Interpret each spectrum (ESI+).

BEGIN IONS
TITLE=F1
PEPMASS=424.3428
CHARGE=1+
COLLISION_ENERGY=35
69.070 11 C5H9+
71.085 16 C5H11+
83.085 7 C6H11+
85.028 100 C4H5O2+
85.101 10 C6H13+
89.059 72
133.086 59
149.023 13 C8H5O3+
151.096 7 C6H15O4+
177.112 9
239.149 75
379.306 7
407.338 19 C25H45NO3+•
424.343 99 C25H46NO4+ precursor
END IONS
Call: Best ion formula, uncertain: C25H46NO4+. This spectrum alone may not be enough to confirm it. The spectrum may be mixed. Retention 2.3 min.

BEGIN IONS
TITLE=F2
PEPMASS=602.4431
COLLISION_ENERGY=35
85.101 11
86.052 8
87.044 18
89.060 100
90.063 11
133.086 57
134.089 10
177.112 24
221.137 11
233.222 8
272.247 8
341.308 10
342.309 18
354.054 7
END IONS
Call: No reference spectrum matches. Formula: undetermined. Small ions: 89.060 C4H9O2+, 87.044 C4H7O2+, 85.101 C6H13+. Possible markers: 89.060 (polyethylene glycol unit). The spectrum may be mixed. Retention 2.4 min.

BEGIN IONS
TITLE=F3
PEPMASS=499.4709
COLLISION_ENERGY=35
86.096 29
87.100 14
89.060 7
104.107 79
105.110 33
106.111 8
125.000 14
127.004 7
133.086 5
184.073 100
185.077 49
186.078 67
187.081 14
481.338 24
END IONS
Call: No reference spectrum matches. Formula: undetermined. Small ions: 104.107 C5H14NO+, 89.060 C4H9O2+, 86.096 C5H12N+. Possible markers: 104.107 (choline). The spectrum may be mixed. Retention 2.4 min.

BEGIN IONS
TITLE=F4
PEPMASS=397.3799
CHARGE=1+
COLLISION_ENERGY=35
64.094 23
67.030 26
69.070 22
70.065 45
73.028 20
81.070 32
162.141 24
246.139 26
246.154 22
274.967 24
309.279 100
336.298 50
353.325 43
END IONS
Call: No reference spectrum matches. Formula: undetermined. Small ions: 81.070 C6H9+, 73.028 C3H5O2+, 70.065 C4H8N+, 69.070 C5H9+, 67.030 C3H3N2+. Possible markers: 70.065 (proline immonium). Retention 2.6 min.

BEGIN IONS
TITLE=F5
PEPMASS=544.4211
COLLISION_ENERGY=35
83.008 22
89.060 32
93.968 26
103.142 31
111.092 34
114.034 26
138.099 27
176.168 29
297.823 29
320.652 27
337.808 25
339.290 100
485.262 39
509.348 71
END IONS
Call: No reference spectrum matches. Formula: undetermined. Small ions: 111.092 C6H11N2+, 89.060 C4H9O2+. Possible markers: 89.060 (polyethylene glycol unit). Retention 2.7 min.

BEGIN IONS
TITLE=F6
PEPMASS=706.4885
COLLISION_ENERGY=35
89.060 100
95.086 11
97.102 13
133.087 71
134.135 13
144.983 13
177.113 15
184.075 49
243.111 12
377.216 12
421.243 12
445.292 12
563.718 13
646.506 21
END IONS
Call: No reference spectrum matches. Formula: undetermined. Small ions: 97.102 C7H13+, 95.086 C7H11+, 89.060 C4H9O2+. Possible markers: 89.060 (polyethylene glycol unit). Retention 3.0 min.

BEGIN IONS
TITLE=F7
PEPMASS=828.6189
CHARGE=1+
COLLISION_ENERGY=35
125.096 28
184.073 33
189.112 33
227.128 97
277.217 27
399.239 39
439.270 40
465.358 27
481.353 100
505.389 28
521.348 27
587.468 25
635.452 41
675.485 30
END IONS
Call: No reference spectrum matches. Formula: undetermined. Small ions: 125.096 C8H13O+. Retention 3.0 min.

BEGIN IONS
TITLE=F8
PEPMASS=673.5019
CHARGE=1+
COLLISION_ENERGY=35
89.060 8
110.104 2
117.072 2
133.086 7
136.020 2
177.111 2
227.127 2 C12H19O4+
303.091 2
312.797 2
319.226 2 C20H31O3+
375.250 2 C21H36NaO4+
460.285 2
467.371 2
673.501 100 C39H70NaO7+ precursor
END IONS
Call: C39H70NaO7+; most likely C39H70O7 as [M+Na]+. No structure assigned. Another ion of the same compound would help confirm this. Retention 3.0 min.

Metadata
Organism: Homo sapiens
Acquired on: Obitrap ID-X Tribrid
Study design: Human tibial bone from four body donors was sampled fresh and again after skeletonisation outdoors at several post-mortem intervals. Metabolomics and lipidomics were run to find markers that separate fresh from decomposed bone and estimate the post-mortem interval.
Sample: clinical group: deceased body donor; decomposition stage: Fresh; method: reversed-phase C18, positive ESI, lipidomics; material: tibial bone; time: 2-10 days (fresh, pre-placement)
Study: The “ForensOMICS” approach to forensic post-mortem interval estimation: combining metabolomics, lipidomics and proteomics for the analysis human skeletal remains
